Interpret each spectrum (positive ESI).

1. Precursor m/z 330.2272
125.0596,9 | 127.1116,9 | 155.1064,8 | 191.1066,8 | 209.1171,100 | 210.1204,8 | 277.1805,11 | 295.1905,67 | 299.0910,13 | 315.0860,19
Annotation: Likely formula C17H28O5 ([M+NH4]+, ion C17H32NO5+). Some main peaks are unassigned, so the spectrum may be mixed. Retention time: 255 s.

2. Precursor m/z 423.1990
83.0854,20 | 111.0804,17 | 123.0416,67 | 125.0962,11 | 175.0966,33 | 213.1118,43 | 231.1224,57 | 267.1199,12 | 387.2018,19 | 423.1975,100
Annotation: Low-mass fragments fit 125.0962 C8H13O+, 111.0804 C7H11O+, 83.0854 C6H11+. Formula candidates: C20H32NaO8+ 0.12. Retention time: 256 s.

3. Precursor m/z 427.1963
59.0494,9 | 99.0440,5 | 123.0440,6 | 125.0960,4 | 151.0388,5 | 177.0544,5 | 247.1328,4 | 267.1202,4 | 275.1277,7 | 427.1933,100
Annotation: Precursor loses C6H12O6 to 247.1328. Low-mass fragments fit 125.0960 C8H13O+, 123.0440 C7H7O2+, 99.0440 C5H7O2+, 59.0494 C3H7O+. Retention time: 259 s.

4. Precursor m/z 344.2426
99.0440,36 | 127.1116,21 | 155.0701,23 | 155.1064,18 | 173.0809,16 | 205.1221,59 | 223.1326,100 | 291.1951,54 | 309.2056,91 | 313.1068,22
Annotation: Likely formula C18H30O5 ([M+NH4]+, ion C18H34NO5+). Estimated probability 0.91. Retention time: 270 s.
Peaks: m/z 309.2056 C18H29O4+ (H2O + NH3 lost) | m/z 291.1951 C18H27O3+ (2 H2O + NH3 lost) | m/z 173.0809 C8H13O4+ | m/z 155.1064 C9H15O2+ | m/z 155.0701 C8H11O3+ | m/z 127.1116 C8H15O+ | m/z 99.0440 C5H7O2+

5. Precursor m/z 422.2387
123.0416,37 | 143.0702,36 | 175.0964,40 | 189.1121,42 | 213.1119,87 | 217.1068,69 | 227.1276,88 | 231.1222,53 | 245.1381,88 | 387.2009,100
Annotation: Ion formula probably C19H36NO9+. Retention time: 259 s.
Peaks: m/z 387.2009 C19H31O8+ (H2O + NH3 lost) | m/z 245.1381 C12H21O5+ | m/z 231.1222 C11H19O5+ | m/z 227.1276 C12H19O4+ | m/z 217.1068 C10H17O5+ | m/z 213.1119 C11H17O4+ | m/z 189.1121 C9H17O4+ | m/z 175.0964 C8H15O4+ | m/z 143.0702 C7H11O3+

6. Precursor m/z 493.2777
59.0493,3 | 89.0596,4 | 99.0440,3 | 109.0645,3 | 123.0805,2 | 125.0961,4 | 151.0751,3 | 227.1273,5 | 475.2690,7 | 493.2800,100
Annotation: Formula candidates: C27H41O8+ 0.75. Under C27H41O8+: fragment formulas: 475.2690 C27H39O7+, 227.1273 C12H19O4+, 151.0751 C9H11O2+, 125.0961 C8H13O+, 123.0805 C8H11O+, 109.0645 C7H9O+, 99.0440 C5H7O2+, 59.0493 C3H7O+. Retention time: 253 s.

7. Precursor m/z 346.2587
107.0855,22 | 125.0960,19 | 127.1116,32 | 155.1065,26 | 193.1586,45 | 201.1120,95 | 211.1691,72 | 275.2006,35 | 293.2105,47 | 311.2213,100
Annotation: Likely formula C18H32O5 ([M+NH4]+, ion C18H36NO5+). Estimated probability 0.90. Retention time: 253 s.
Peaks: m/z 311.2213 C18H31O4+ (H2O + NH3 lost) | m/z 293.2105 C18H29O3+ (2 H2O + NH3 lost) | m/z 275.2006 C18H27O2+ (H9NO3 lost) | m/z 211.1691 C13H23O2+ | m/z 201.1120 C10H17O4+ | m/z 155.1065 C9H15O2+ | m/z 127.1116 C8H15O+ | m/z 125.0960 C8H13O+ | m/z 107.0855 C8H11+

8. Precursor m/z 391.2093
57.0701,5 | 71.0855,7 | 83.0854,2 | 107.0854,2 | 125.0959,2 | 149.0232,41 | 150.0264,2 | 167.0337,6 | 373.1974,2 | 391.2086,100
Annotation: Ion formula probably C20H32NaO6+. Estimated probability 0.67. Retention time: 267 s.
Peaks: m/z 391.2086 precursor | m/z 373.1974 C20H30NaO5+ (H2O lost) | m/z 167.0337 C8H7O4+ | m/z 149.0232 C8H5O3+ | m/z 125.0959 C8H13O+ | m/z 107.0854 C8H11+ | m/z 83.0854 C6H11+ | m/z 71.0855 C5H11+ | m/z 57.0701 C4H9+

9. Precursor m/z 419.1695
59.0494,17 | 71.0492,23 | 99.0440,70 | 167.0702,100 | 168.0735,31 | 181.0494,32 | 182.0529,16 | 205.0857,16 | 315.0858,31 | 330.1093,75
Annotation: [M+H]+ of C22H26O8; best candidate, uncertain: syringaresinol, COc1cc(C2OCC3C(c4cc(OC)c(O)c(OC)c4)OCC23)cc(OC)c1O. Estimated probability 0.60. Retention time: 254 s.
Peaks: m/z 330.1093 C18H18O6+• | m/z 315.0858 C17H15O6+ | m/z 205.0857 C12H13O3+ | m/z 181.0494 C9H9O4+ | m/z 167.0702 C9H11O3+ | m/z 99.0440 C5H7O2+ | m/z 71.0492 C4H7O+ | m/z 59.0494 C3H7O+
Candidates for C22H26O8 [M+H]+, with the chance of each: syringaresinol, COc1cc(C2OCC3C(c4cc(OC)c(O)c(OC)c4)OCC23)cc(OC)c1O, p=0.60 | COc1cc(O)cc(OC)c1C1OCC2C(c3c(OC)cc(O)cc3OC)OCC12, p=0.03 | none of these, p=0.37

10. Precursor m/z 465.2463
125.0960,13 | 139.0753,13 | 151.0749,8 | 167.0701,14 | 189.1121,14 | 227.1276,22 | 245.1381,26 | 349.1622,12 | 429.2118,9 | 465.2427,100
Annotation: Low-mass fragments fit 167.0701 C9H11O3+, 139.0753 C8H11O2+, 125.0960 C8H13O+. Formula candidates: C23H38NaO8+ 0.15. Retention time: 253 s.

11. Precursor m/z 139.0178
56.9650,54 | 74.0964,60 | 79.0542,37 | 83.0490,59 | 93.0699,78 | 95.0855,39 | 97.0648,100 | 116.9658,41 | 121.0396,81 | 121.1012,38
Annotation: No confident match or formula. Retention time: 270 s.

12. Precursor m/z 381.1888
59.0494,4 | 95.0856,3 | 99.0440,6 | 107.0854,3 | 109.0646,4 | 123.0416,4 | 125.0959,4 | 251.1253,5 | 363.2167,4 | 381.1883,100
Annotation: Ion formula probably C18H30NaO7+. Estimated probability 0.58. Retention time: 253 s.
Peaks: m/z 381.1883 precursor | m/z 251.1253 C12H20NaO4+ | m/z 125.0959 C8H13O+ | m/z 123.0416 C5H8NaO2+ | m/z 109.0646 C7H9O+ | m/z 107.0854 C8H11+ | m/z 99.0440 C5H7O2+ | m/z 95.0856 C7H11+ | m/z 59.0494 C3H7O+

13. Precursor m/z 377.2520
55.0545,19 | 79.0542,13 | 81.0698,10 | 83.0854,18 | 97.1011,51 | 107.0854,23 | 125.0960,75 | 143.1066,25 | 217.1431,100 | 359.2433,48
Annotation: Ion formula probably C19H37O7+. Retention time: 265 s.
Peaks: m/z 359.2433 C19H35O6+ (H2O lost) | m/z 217.1431 C11H21O4+ | m/z 143.1066 C8H15O2+ | m/z 125.0960 C8H13O+ | m/z 107.0854 C8H11+ | m/z 97.1011 C7H13+ | m/z 83.0854 C6H11+ | m/z 81.0698 C6H9+ | m/z 79.0542 C6H7+ | m/z 55.0545 C4H7+

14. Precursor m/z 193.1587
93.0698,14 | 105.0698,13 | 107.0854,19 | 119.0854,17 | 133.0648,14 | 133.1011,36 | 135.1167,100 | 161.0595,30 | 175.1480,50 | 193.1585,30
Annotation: Likely formula C13H20O ([M+H]+, ion C13H21O+). Estimated probability 0.80. Retention time: 258 s.
Peaks: m/z 193.1585 precursor | m/z 175.1480 C13H19+ (H2O lost) | m/z 135.1167 C10H15+ (C3H6O lost) | m/z 133.1011 C10H13+ (C3H8O lost) | m/z 119.0854 C9H11+ (C4H10O lost) | m/z 107.0854 C8H11+ (C5H10O lost) | m/z 105.0698 C8H9+ (C5H12O lost) | m/z 93.0698 C7H9+

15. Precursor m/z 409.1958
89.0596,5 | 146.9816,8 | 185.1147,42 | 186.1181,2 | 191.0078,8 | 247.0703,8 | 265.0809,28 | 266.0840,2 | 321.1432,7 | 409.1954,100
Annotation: [M+Na]+ of C16H35O8P; best candidate, uncertain: bis[2-(2-butoxyethoxy)ethyl] hydrogen phosphate, CCCCOCCOCCOP(=O)(O)OCCOCCOCCCC. Class: Organic phosphoric acids and derivatives. Estimated probability 0.69. Retention time: 260 s.
Peaks: m/z 409.1954 precursor | m/z 321.1432 C12H27NaO6P+ (C4H8O2 lost) | m/z 265.0809 C8H19NaO6P+ | m/z 247.0703 C8H17NaO5P+ | m/z 191.0078 C4H9NaO5P+ | m/z 185.1147 C8H18NaO3+ | m/z 146.9816 C2H5NaO4P+ | m/z 89.0596 C4H9O2+
Candidates for C16H35O8P [M+Na]+, with the chance of each: bis[2-(2-butoxyethoxy)ethyl] hydrogen phosphate, CCCCOCCOCCOP(=O)(O)OCCOCCOCCCC, p=0.69 | none of these, p=0.31

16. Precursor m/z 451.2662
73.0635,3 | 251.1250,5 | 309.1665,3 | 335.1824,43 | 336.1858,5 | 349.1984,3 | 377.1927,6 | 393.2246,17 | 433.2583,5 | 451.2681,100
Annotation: Ion formula probably C23H40NaO7+. This scan alone may not settle the call. Estimated probability 0.74. Retention time: 270 s.
Peaks: m/z 451.2681 precursor | m/z 393.2246 C20H34NaO6+ (C3H6O lost) | m/z 377.1927 C19H30NaO6+ (C4H10O lost) | m/z 349.1984 C18H30NaO5+ | m/z 335.1824 C17H28NaO5+ | m/z 309.1665 C15H26NaO5+ | m/z 251.1250 C12H20NaO4+

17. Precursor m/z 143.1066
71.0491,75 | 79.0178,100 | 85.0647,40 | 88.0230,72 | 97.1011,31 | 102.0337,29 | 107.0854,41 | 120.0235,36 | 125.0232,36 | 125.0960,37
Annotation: Likely formula C8H14O2 ([M+H]+, ion C8H15O2+). Retention time: 267 s.

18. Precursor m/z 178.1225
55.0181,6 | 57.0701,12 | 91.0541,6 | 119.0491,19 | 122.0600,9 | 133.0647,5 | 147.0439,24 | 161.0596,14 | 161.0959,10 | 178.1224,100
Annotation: Likely formula C11H15NO ([M+H]+, ion C11H16NO+). Estimated probability 0.98. Retention time: 268 s.
Peaks: m/z 178.1224 precursor | m/z 161.0959 C11H13O+ (NH3 lost) | m/z 133.0647 C9H9O+ (C2H7N lost) | m/z 122.0600 C7H8NO+ (C4H8 lost) | m/z 119.0491 C8H7O+ (C3H9N lost) | m/z 91.0541 C7H7+ (C4H9NO lost) | m/z 57.0701 C4H9+ | m/z 55.0181 C3H3O+
Candidates for C11H15NO [M+H]+, with the chance of each: 4-tert-butylbenzamide, CC(C)(C)c1ccc(C(N)=O)cc1, p=0.19 | 4-tert-butyl-2-methanimidoylphenol, CC(C)(C)c1ccc(O)c(C=N)c1, p=0.10 | none of these, p=0.71

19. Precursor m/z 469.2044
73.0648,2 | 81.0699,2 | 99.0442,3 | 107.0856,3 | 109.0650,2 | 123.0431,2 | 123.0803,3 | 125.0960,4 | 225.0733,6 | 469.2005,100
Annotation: Low-mass fragments fit 125.0960 C8H13O+, 123.0803 C8H11O+, 109.0650 C7H9O+, 107.0856 C8H11+, 99.0442 C5H7O2+, 81.0699 C6H9+, 73.0648 C4H9O+. Formula candidates: C21H34NaO10+ 0.26. Retention time: 257 s.

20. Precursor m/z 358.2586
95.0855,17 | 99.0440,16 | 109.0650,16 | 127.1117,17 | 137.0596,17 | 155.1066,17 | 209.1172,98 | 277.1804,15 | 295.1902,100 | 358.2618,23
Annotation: Likely formula C19H32O5 ([M+NH4]+, ion C19H36NO5+). This scan alone may not settle the call. Estimated probability 0.88. Retention time: 256 s.
Peaks: m/z 358.2618 precursor | m/z 295.1902 C17H27O4+ (C2H9NO lost) | m/z 277.1804 C17H25O3+ (C2H11NO2 lost) | m/z 155.1066 C9H15O2+ | m/z 137.0596 C8H9O2+ | m/z 127.1117 C8H15O+ | m/z 109.0650 C7H9O+ | m/z 99.0440 C5H7O2+ | m/z 95.0855 C7H11+

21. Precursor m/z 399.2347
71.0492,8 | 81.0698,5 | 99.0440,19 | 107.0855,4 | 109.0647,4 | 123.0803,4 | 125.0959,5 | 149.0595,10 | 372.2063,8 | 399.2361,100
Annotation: Likely formula C19H36O7 ([M+Na]+, ion C19H36NaO7+). This scan alone may not settle the call. Estimated probability 0.75. Retention time: 267 s.
Peaks: m/z 399.2361 precursor | m/z 149.0595 C9H9O2+ | m/z 125.0959 C8H13O+ | m/z 123.0803 C8H11O+ | m/z 109.0647 C7H9O+ | m/z 107.0855 C8H11+ | m/z 99.0440 C5H7O2+ | m/z 81.0698 C6H9+ | m/z 71.0492 C4H7O+

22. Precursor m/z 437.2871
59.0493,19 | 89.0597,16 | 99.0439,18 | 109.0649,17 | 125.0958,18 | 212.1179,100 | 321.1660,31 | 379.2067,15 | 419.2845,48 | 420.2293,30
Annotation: Low-mass fragments fit 125.0958 C8H13O+, 109.0649 C7H9O+, 99.0439 C5H7O2+, 89.0597 C4H9O2+, 59.0493 C3H7O+. Often a marker: 89.0597 (polyethylene glycol unit); isomers are possible. Retention time: 266 s.

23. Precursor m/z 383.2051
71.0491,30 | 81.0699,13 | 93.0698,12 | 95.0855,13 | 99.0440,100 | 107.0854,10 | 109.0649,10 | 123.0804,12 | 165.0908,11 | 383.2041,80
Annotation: Formula candidates: C20H31O7+ 0.78. Under C20H31O7+: main product ions: 165.0908 C10H13O2+, 123.0804 C8H11O+, 109.0649 C7H9O+, 107.0854 C8H11+, 99.0440 C5H7O2+, 95.0855 C7H11+, 93.0698 C7H9+, 81.0699 C6H9+, 71.0491 C4H7O+. Retention time: 264 s.

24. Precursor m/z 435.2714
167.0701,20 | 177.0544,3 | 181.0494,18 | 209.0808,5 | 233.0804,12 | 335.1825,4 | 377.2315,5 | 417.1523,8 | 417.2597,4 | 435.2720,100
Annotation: Precursor loses H2O to 417.2597. Low-mass fragments fit 167.0701 C9H11O3+. Retention time: 268 s.

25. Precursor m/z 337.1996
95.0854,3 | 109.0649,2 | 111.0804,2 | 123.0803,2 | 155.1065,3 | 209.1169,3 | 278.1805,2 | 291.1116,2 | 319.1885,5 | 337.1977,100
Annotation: Precursor loses H2O to 319.1885. Low-mass fragments fit 155.1065 C9H15O2+, 123.0803 C8H11O+, 111.0804 C7H11O+, 109.0649 C7H9O+, 95.0854 C7H11+. Retention time: 262 s.

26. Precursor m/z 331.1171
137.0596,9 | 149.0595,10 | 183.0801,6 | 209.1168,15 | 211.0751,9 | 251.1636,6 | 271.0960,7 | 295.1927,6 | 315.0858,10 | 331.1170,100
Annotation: Ion formula probably C18H19O6+. Estimated probability 0.88. Retention time: 263 s.
Peaks: m/z 331.1170 precursor | m/z 315.0858 C17H15O6+ (CH4 lost) | m/z 271.0960 C16H15O4+ (C2H4O2 lost) | m/z 211.0751 C14H11O2+ | m/z 183.0801 C13H11O+ | m/z 149.0595 C9H9O2+ | m/z 137.0596 C8H9O2+

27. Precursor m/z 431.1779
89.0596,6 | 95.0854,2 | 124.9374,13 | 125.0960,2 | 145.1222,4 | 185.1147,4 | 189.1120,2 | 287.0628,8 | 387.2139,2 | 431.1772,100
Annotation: Ion formula probably C26H27N2O2S+. The call may need more than this one scan. Estimated probability 0.51. Retention time: 259 s.
Peaks: m/z 431.1772 precursor | m/z 287.0628 C18H11N2S+ | m/z 145.1222 C8H17O2+ | m/z 125.0960 C8H13O+ | m/z 95.0854 C7H11+
Candidates for C26H26N2O2S [M+H]+, with the chance of each: CC(C)(C)c1ccc2oc(-c3ccc(-c4nc5cc(C(C)(C)C)ccc5o4)s3)nc2c1, p=0.26 | none of these, p=0.74

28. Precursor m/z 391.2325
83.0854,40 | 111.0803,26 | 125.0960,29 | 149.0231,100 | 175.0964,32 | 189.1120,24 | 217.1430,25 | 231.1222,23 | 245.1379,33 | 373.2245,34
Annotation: Ion formula probably C19H35O8+. Retention time: 261 s.
Peaks: m/z 245.1379 C12H21O5+ | m/z 231.1222 C11H19O5+ | m/z 217.1430 C11H21O4+ | m/z 189.1120 C9H17O4+ | m/z 175.0964 C8H15O4+ | m/z 149.0231 C8H5O3+ | m/z 125.0960 C8H13O+ | m/z 111.0803 C7H11O+ | m/z 83.0854 C6H11+

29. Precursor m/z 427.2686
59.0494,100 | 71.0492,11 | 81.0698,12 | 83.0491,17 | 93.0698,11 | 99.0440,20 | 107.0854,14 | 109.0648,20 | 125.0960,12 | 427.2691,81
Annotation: Formula candidates: C23H39O7+ 0.87. Under C23H39O7+: assigned ions: 125.0960 C8H13O+, 109.0648 C7H9O+, 107.0854 C8H11+, 99.0440 C5H7O2+, 93.0698 C7H9+, 83.0491 C5H7O+, 81.0698 C6H9+, 71.0492 C4H7O+, 59.0494 C3H7O+. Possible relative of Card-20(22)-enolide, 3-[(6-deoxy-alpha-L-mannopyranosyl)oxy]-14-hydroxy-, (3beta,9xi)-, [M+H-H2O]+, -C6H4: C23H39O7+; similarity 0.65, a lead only. Retention time: 267 s.

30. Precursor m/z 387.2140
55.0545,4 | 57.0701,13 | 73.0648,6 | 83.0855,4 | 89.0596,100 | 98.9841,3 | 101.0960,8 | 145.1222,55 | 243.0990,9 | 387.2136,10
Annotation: [M+H]+ of C16H35O8P; best candidate, uncertain: bis[2-(2-butoxyethoxy)ethyl] hydrogen phosphate, CCCCOCCOCCOP(=O)(O)OCCOCCOCCCC. Estimated probability 0.69. Retention time: 260 s.
Peaks: m/z 387.2136 precursor | m/z 243.0990 C8H20O6P+ | m/z 145.1222 C8H17O2+ | m/z 101.0960 C6H13O+ | m/z 89.0596 C4H9O2+ | m/z 73.0648 C4H9O+ | m/z 57.0701 C4H9+ | m/z 55.0545 C4H7+
Candidates for C16H35O8P [M+H]+, with the chance of each: bis[2-(2-butoxyethoxy)ethyl] hydrogen phosphate, CCCCOCCOCCOP(=O)(O)OCCOCCOCCCC, p=0.69 | none of these, p=0.31

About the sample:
Source given for the study: built environment
Instrument: Q Exactive
Method: C18 positive ESI Q Exactive Plus
Material: vinyl surface swab
Extract: 50% ethanol
Surface location: elevatorFloor
Setting: office building
Study: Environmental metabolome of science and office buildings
